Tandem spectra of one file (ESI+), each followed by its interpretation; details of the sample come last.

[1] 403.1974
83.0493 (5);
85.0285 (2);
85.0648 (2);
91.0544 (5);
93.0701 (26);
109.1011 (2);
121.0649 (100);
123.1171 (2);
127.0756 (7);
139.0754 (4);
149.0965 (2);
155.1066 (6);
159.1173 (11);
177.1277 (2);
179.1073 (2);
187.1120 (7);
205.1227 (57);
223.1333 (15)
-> Likely formula C19H30O9 ([M+H]+, ion C19H31O9+). (p = 0.84). tR 1.3 min.
Peak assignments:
83.0493: C5H7O+
91.0544: C7H7+
93.0701: C7H9+
121.0649: C8H9O+
127.0756: C7H11O2+
139.0754: C8H11O2+
155.1066: C9H15O2+
159.1173: C12H15+
187.1120: C13H15O+
205.1227: C13H17O2+ (loss of C6H14O7)
223.1333: C13H19O3+ (loss of C6H12O6)

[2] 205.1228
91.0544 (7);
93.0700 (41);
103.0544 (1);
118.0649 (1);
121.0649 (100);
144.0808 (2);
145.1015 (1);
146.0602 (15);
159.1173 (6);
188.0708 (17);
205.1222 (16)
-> Composition C13H17O2+; not identified further. A better scan would help confirm this. (p = 0.98). tR 1.3 min.
Peak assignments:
91.0544: C7H7+ (loss of C6H10O2)
93.0700: C7H9+ (loss of C6H8O2)
121.0649: C8H9O+ (loss of C5H8O)
159.1173: C12H15+ (loss of CH2O2)
205.1222: C13H17O2+ precursor

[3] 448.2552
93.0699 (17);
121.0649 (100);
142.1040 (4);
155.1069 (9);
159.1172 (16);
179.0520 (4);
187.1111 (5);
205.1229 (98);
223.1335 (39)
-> Tentative composition C21H38NO9+. (p = 0.60). tR 1.3 min.
Peak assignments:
93.0699: C7H9+
121.0649: C8H9O+
155.1069: C9H15O2+
159.1172: C12H15+
187.1111: C13H15O+
205.1229: C13H17O2+
223.1335: C13H19O3+

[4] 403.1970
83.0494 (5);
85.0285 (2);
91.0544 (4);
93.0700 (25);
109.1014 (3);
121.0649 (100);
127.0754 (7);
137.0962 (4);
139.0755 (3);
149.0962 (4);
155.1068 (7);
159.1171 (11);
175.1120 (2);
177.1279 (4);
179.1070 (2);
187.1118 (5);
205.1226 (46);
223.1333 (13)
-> Likely formula C19H30O9 ([M+H]+, ion C19H31O9+). (p = 0.84). tR 1.4 min.
Peak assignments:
83.0494: C5H7O+
91.0544: C7H7+
93.0700: C7H9+
121.0649: C8H9O+
127.0754: C7H11O2+
155.1068: C9H15O2+
159.1171: C12H15+
177.1279: C12H17O+
187.1118: C13H15O+
205.1226: C13H17O2+ (loss of C6H14O7)
223.1333: C13H19O3+ (loss of C6H12O6)

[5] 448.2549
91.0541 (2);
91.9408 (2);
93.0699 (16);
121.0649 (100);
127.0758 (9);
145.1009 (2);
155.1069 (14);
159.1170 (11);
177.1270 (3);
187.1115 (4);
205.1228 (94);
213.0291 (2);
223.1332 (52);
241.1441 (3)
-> Tentative composition C21H38NO9+. (p = 0.60). tR 1.4 min.
Peak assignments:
93.0699: C7H9+
121.0649: C8H9O+
127.0758: C7H11O2+
155.1069: C9H15O2+
159.1170: C12H15+
187.1115: C13H15O+
205.1228: C13H17O2+
223.1332: C13H19O3+

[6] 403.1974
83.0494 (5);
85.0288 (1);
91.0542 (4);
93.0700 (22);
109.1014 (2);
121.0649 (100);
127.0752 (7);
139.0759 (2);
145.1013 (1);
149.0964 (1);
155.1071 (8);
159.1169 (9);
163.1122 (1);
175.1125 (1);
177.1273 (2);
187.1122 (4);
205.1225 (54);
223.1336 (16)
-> Likely formula C19H30O9 ([M+H]+, ion C19H31O9+). (p = 0.84). tR 1.6 min.
Peak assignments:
83.0494: C5H7O+
93.0700: C7H9+
121.0649: C8H9O+
127.0752: C7H11O2+
155.1071: C9H15O2+
159.1169: C12H15+
187.1122: C13H15O+
205.1225: C13H17O2+ (loss of C6H14O7)
223.1336: C13H19O3+ (loss of C6H12O6)

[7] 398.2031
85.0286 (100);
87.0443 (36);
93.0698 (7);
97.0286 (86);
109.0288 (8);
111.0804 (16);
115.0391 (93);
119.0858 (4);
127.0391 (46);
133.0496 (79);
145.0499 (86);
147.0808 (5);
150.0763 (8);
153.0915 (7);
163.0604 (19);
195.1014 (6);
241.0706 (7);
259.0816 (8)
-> Tentatively C=C(C)CCOC1OC(COC2OCC(O)C(O)C2O)C(O)C(O)C1O or a related isomer (C16H28O10, [M+NH4]+). (p = 0.52). tR 1.7 min.
Peak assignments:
85.0286: C4H5O2+
87.0443: C4H7O2+
93.0698: C7H9+
97.0286: C5H5O2+
109.0288: C6H5O2+
111.0804: C7H11O+
115.0391: C5H7O3+
119.0858: C9H11+
127.0391: C6H7O3+
133.0496: C5H9O4+
145.0499: C6H9O4+
147.0808: C10H11O+
150.0763: C5H12NO4+
153.0915: C9H13O2+
163.0604: C6H11O5+
195.1014: C11H15O3+
Possible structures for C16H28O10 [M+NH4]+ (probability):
C=C(C)CCOC1OC(COC2OCC(O)C(O)C2O)C(O)C(O)C1O 0.08
C=C(C)CCOC1OC(COC2OC(CO)C(O)C2O)C(O)C(O)C1O 0.05
CCC=CCOC1OC(COC2OCC(O)C(O)C2O)C(O)C(O)C1O 0.05
something else 0.82

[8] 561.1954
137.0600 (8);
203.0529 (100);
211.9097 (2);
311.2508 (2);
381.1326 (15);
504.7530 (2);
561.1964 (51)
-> [M+Na]+ of C26H34O12; probably Tanegoside (Not validated), COc1cc(C2OCC(C(OC3OC(CO)C(O)C(O)C3O)c3ccc(O)c(OC)c3)C2CO)ccc1O or a near isomer. (p = 0.86). tR 1.9 min.
Peak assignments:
137.0600: C8H9O2+
203.0529: C6H12NaO6+
381.1326: C20H22NaO6+ (loss of C6H12O6)
561.1964: C26H34NaO12+ precursor
Possible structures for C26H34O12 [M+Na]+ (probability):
Tanegoside (Not validated), COc1cc(C2OCC(C(OC3OC(CO)C(O)C(O)C3O)c3ccc(O)c(OC)c3)C2CO)ccc1O 0.18
something else 0.82

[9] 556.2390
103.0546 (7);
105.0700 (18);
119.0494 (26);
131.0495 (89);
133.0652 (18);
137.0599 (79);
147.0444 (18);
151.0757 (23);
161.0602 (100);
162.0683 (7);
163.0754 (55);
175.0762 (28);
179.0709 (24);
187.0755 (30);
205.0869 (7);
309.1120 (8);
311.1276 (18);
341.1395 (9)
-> Tentatively COc1cc(C(OC2OC(CO)C(O)C(O)C2O)C(CO)Oc2ccc(C=CCO)cc2OC)ccc1O or a related isomer (C26H34O12, [M+NH4]+). (p = 0.53). tR 2.0 min.
Peak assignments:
103.0546: C8H7+
105.0700: C8H9+
119.0494: C8H7O+
131.0495: C9H7O+
133.0652: C9H9O+
137.0599: C8H9O2+
147.0444: C9H7O2+
151.0757: C9H11O2+
161.0602: C10H9O2+
163.0754: C10H11O2+
175.0762: C11H11O2+
179.0709: C10H11O3+
187.0755: C12H11O2+
205.0869: C12H13O3+
Possible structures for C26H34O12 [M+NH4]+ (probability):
Citrusin A, COc1cc(C=CCO)ccc1OC(CO)C(O)c1ccc(OC2OC(CO)C(O)C(O)C2O)c(OC)c1 0.30
COc1ccc(C(OC2OC(CO)C(O)C(O)C2O)C(CO)Oc2ccc(C=CCO)cc2OC)cc1O 0.13
COc1cc(C(OC2OC(CO)C(O)C(O)C2O)C(CO)Oc2ccc(C=CCO)cc2OC)ccc1O 0.11
COc1cc(C(O)C(CO)Oc2ccc(C=CCOC3OC(CO)C(O)C(O)C3O)cc2OC)ccc1O 0.07
COc1cc(C(O)C(COC2OC(CO)C(O)C(O)C2O)Oc2ccc(C=CCO)cc2OC)ccc1O 0.07
something else 0.32

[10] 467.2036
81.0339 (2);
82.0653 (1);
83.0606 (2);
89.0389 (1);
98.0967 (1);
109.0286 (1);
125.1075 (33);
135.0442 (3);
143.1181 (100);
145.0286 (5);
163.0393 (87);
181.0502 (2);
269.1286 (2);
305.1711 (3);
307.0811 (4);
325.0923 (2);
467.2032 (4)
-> Tentative composition C22H31N2O9+. (p = 0.68). tR 2.1 min.
Peak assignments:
125.1075: C7H13N2+
143.1181: C7H15N2O+
145.0286: C9H5O2+
163.0393: C9H7O3+
307.0811: C15H15O7+ (loss of C7H16N2O2)
467.2032: C22H31N2O9+ precursor

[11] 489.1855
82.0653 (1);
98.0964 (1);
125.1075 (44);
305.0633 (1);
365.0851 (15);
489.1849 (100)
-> Low-mass fragments fit 125.1075 C7H13N2+. Formula candidates: C22H30N2NaO9+ 0.29; C28H29N2O4S+ 0.13. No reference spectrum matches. tR 2.1 min.

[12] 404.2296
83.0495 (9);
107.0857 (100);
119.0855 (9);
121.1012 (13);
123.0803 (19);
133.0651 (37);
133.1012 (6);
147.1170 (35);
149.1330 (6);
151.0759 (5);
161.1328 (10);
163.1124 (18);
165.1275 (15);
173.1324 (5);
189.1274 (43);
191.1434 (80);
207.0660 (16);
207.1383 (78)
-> Likely formula C19H30O8 ([M+NH4]+, ion C19H34NO8+). (p = 0.81). tR 2.1 min.
Peak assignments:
83.0495: C5H7O+
107.0857: C8H11+
119.0855: C9H11+
121.1012: C9H13+
123.0803: C8H11O+
133.0651: C9H9O+
133.1012: C10H13+
147.1170: C11H15+
149.1330: C11H17+
151.0759: C9H11O2+
161.1328: C12H17+
163.1124: C11H15O+
165.1275: C11H17O+
173.1324: C13H17+
189.1274: C13H17O+
191.1434: C13H19O+
207.0660: C11H11O4+ (loss of C8H23NO4)
207.1383: C13H19O2+ (loss of C6H15NO6)

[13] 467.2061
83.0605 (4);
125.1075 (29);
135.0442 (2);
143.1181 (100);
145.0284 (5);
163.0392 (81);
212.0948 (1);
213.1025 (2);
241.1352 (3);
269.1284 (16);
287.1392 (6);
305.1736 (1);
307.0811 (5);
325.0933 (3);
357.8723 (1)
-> Tentative composition C22H31N2O9+. (p = 0.68). tR 2.2 min.
Peak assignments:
125.1075: C7H13N2+
143.1181: C7H15N2O+
145.0284: C9H5O2+
163.0392: C9H7O3+
269.1284: C16H17N2O2+ (loss of C6H14O7)
287.1392: C16H19N2O3+ (loss of C6H12O6)
307.0811: C15H15O7+ (loss of C7H16N2O2)

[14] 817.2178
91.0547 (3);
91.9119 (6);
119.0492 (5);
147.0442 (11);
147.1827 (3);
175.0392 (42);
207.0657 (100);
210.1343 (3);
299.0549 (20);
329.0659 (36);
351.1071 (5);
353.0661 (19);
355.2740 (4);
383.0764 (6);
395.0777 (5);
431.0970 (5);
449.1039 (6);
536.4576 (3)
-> Tentatively 7-O-(6-sinapoylglucosyl)isoorientin, COc1cc(C=CC(=O)OCC2OC(Oc3cc4oc(-c5ccc(O)c(O)c5)cc(=O)c4c(O)c3C3OC(CO)C(O)C(O)C3O)C(O)C(O)C2O)cc(OC)c1O or a related isomer (C38H40O20, [M+H]+). (p = 0.53). tR 2.4 min.
Peak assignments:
119.0492: C8H7O+
147.0442: C9H7O2+
175.0392: C10H7O3+
207.0657: C11H11O4+
299.0549: C16H11O6+
329.0659: C17H13O7+
351.1071: C17H19O8+
353.0661: C19H13O7+
383.0764: C20H15O8+
395.0777: C21H15O8+
431.0970: C21H19O10+
449.1039: C28H17O6+
Possible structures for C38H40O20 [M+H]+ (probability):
7-O-(6-sinapoylglucosyl)isoorientin, COc1cc(C=CC(=O)OCC2OC(Oc3cc4oc(-c5ccc(O)c(O)c5)cc(=O)c4c(O)c3C3OC(CO)C(O)C(O)C3O)C(O)C(O)C2O)cc(OC)c1O 0.27
something else 0.73

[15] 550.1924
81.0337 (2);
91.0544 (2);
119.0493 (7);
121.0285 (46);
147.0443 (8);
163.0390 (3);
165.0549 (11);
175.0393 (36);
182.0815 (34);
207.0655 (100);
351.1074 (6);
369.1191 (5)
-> Likely formula C26H31NO12 ([M+H]+, ion C26H32NO12+). (p = 0.81). tR 2.6 min.
Peak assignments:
119.0493: C8H7O+
121.0285: C7H5O2+
147.0443: C9H7O2+
165.0549: C9H9O3+
175.0393: C10H7O3+
182.0815: C9H12NO3+
207.0655: C11H11O4+
351.1074: C17H19O8+ (loss of C9H13NO4)
369.1191: C17H21O9+ (loss of C9H11NO3)

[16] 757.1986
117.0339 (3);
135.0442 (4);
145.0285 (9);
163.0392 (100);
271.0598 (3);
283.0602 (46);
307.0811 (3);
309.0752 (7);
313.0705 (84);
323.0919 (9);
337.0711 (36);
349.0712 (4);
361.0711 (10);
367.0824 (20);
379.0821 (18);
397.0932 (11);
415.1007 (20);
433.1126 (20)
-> Tentatively O=C(C=Cc1ccc(O)c(O)c1)OCC1OC(OC2C(c3c(O)cc4oc(-c5ccc(O)cc5)cc(=O)c4c3O)OC(CO)C(O)C2O)C(O)C(O)C1O or a related isomer (C36H36O18, [M+H]+). (p = 0.53). tR 2.6 min.
Peak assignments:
145.0285: C9H5O2+
163.0392: C9H7O3+
283.0602: C16H11O5+
309.0752: C18H13O5+
313.0705: C17H13O6+
323.0919: C19H15O5+
337.0711: C19H13O6+
361.0711: C21H13O6+
367.0824: C20H15O7+
379.0821: C21H15O7+
397.0932: C21H17O8+
433.1126: C21H21O10+
Possible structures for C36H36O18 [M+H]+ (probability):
O=C(C=Cc1ccc(O)c(O)c1)OCC1OC(OC2C(c3c(O)cc4oc(-c5ccc(O)cc5)cc(=O)c4c3O)OC(CO)C(O)C2O)C(O)C(O)C1O 0.23
Isovitexin 7-O-(6'''-caffeoyl)-glucopyranoside, O=C(C=Cc1ccc(O)c(O)c1)OCC1OC(Oc2cc3oc(-c4ccc(O)cc4)cc(=O)c3c(O)c2C2OC(CO)C(O)C(O)C2O)C(O)C(O)C1O 0.08
something else 0.69

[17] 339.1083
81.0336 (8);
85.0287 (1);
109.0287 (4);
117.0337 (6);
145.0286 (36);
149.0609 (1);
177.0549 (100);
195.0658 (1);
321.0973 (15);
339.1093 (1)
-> Tentatively HY-N2723, COc1cc(C=CC(=O)OCC2OC(O)C(O)C(O)C2O)ccc1O or a related isomer (C16H20O9, [M+H-H2O]+). (p = 0.51). tR 2.8 min.
Peak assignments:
81.0336: C5H5O+
109.0287: C6H5O2+
117.0337: C8H5O+
145.0286: C9H5O2+ (loss of C7H14O6)
177.0549: C10H9O3+ (loss of C6H10O5)
321.0973: C16H17O7+ (loss of H2O)
339.1093: C16H19O8+ precursor
Possible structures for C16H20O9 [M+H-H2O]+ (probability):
HY-N2723, COc1cc(C=CC(=O)OCC2OC(O)C(O)C(O)C2O)ccc1O 0.19
Feruloyl Hexoside, COc1cc(C=CC(=O)OC2OC(CO)C(O)C(O)C2O)ccc1O 0.14
something else 0.67

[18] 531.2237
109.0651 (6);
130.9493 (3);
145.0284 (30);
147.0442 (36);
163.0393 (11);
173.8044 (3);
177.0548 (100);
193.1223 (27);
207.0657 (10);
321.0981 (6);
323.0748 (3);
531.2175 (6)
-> Tentative composition C28H35O10+. (p = 0.66). tR 2.9 min.
Peak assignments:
109.0651: C7H9O+
145.0284: C9H5O2+
147.0442: C9H7O2+
163.0393: C9H7O3+
177.0548: C10H9O3+
193.1223: C12H17O2+
207.0657: C11H11O4+
321.0981: C16H17O7+
531.2175: C28H35O10+ precursor

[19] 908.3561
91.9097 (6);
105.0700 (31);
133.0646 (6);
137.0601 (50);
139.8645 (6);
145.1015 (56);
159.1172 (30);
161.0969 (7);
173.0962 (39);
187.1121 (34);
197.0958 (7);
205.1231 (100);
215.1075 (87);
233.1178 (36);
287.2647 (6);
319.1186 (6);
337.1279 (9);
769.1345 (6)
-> Low-mass fragments fit 159.1172 C12H15+, 145.1015 C11H13+, 105.0700 C8H9+. No formula scored well. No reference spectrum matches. tR 3.1 min.

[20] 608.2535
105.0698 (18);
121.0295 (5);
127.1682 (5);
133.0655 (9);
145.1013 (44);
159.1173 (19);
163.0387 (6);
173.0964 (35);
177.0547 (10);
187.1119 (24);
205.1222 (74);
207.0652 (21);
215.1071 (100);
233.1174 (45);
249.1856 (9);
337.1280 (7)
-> Tentative composition C26H42NO15+. (p = 0.68). tR 3.1 min.
Peak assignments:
105.0698: C8H9+
121.0295: C7H5O2+
133.0655: C9H9O+
145.1013: C11H13+
159.1173: C12H15+
163.0387: C9H7O3+
173.0964: C12H13O+
177.0547: C10H9O3+
187.1119: C13H15O+
205.1222: C13H17O2+
207.0652: C11H11O4+
215.1071: C14H15O2+
233.1174: C14H17O3+
249.1856: C16H25O2+
337.1280: C17H21O7+

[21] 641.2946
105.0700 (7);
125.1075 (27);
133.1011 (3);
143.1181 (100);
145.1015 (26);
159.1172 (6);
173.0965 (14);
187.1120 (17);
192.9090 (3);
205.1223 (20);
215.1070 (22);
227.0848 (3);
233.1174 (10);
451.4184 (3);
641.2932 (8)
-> Low-mass fragments fit 159.1172 C12H15+, 145.1015 C11H13+, 143.1181 C7H15N2O+, 125.1075 C7H13N2+, 105.0700 C8H9+. Formula candidates: C30H45N2O13+ 0.08. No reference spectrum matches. tR 3.2 min.

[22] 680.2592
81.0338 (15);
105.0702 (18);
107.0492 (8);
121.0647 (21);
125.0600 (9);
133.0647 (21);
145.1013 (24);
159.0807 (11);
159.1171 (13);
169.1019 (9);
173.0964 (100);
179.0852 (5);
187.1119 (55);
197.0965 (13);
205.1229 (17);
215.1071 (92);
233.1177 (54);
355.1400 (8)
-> Low-mass fragments fit 169.1019 C13H13+, 159.1171 C12H15+, 145.1013 C11H13+, 125.0600 C7H9O2+, 107.0492 C7H7O+, 105.0702 C8H9+, 81.0338 C5H5O+. Formula candidates: C25H46NO20+ 0.38; C32H42NO15+ 0.08. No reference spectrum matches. tR 3.3 min.

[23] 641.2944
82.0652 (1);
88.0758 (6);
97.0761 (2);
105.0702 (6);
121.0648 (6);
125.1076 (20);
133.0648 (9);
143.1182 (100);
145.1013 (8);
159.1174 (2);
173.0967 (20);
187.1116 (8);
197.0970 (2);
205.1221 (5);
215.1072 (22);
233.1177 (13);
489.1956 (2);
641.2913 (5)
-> Low-mass fragments fit 145.1013 C11H13+, 143.1182 C7H15N2O+, 125.1076 C7H13N2+, 105.0702 C8H9+, 88.0758 C4H10NO+. Formula candidates: C30H45N2O13+ 0.12. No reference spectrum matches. tR 3.3 min.

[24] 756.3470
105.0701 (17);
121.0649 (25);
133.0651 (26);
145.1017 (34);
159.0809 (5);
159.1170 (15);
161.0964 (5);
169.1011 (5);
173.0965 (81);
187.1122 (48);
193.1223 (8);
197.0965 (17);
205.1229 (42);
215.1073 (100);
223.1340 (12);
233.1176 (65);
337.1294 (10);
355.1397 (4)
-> Tentative composition C36H54NO16+. (p = 0.57). tR 3.3 min.
Peak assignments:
105.0701: C8H9+
121.0649: C8H9O+
133.0651: C9H9O+
145.1017: C11H13+
159.0809: C11H11O+
159.1170: C12H15+
161.0964: C11H13O+
169.1011: C13H13+
173.0965: C12H13O+
187.1122: C13H15O+
193.1223: C12H17O2+
197.0965: C14H13O+
205.1229: C13H17O2+
215.1073: C14H15O2+
223.1340: C13H19O3+
233.1176: C14H17O3+
337.1294: C17H21O7+
355.1397: C17H23O8+

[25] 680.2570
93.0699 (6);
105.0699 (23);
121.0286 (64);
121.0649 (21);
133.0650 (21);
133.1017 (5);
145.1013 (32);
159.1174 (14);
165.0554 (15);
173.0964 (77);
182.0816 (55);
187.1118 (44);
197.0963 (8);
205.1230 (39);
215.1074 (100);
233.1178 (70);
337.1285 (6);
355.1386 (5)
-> Formula candidates: C32H42NO15+ 0.70. Top candidate: [M+NH4]+ of C32H38O15. Assuming C32H42NO15+: main product ions: 355.1386 C17H23O8+, 337.1285 C17H21O7+, 233.1178 C14H17O3+, 215.1074 C14H15O2+, 205.1230 C13H17O2+, 197.0963 C14H13O+, 187.1118 C13H15O+, 182.0816 C9H12NO3+, 173.0964 C12H13O+, 165.0554 C9H9O3+, 159.1174 C12H15+, 145.1013 C11H13+, 133.1017 C10H13+, 133.0650 C9H9O+, 121.0649 C8H9O+, 121.0286 C7H5O2+, 105.0699 C8H9+, 93.0699 C7H9+. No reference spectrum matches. tR 3.3 min.

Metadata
Source: Cucumis melo
Instrument: Q Exactive
Material: leaf 3
Treatment: Pseudomonas 1606 and 3610 together
Title: bacterized plants
Repository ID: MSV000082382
